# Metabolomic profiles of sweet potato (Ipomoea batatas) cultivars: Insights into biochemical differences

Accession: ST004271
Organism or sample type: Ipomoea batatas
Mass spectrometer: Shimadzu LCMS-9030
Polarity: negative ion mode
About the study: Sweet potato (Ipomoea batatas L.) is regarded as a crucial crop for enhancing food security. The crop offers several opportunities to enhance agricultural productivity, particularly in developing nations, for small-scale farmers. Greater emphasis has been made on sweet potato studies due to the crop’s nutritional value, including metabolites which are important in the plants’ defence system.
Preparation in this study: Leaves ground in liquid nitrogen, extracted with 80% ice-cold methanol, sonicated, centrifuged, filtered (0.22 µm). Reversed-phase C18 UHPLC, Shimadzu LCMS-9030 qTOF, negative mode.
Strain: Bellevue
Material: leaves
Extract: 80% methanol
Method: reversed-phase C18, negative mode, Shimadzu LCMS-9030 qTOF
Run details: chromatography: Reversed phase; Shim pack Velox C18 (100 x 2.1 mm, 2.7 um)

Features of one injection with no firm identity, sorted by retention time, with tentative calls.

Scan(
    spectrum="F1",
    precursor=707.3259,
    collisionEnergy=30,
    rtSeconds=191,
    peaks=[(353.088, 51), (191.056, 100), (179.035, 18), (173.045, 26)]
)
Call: Candidate ion formulas, none certain: C29H56O17P- (100% of fragment height); C43H47O9- (96% of fragment height); C36H51O14- (96% of fragment height). The spectrum may be mixed.

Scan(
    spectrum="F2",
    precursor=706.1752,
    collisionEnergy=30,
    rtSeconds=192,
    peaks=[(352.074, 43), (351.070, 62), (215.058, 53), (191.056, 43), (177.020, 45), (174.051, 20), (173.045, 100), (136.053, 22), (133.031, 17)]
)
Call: Ion C32H33O18-, likely [M-H]- of C32H34O18; structure open. The selected precursor is its M+1 isotope peak.

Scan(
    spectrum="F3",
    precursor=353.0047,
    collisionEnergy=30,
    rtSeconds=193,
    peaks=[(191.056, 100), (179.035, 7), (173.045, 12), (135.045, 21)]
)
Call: Candidate ion formulas, none certain: C10H14N2O6PS2- (96% of fragment height). The spectrum may be mixed.
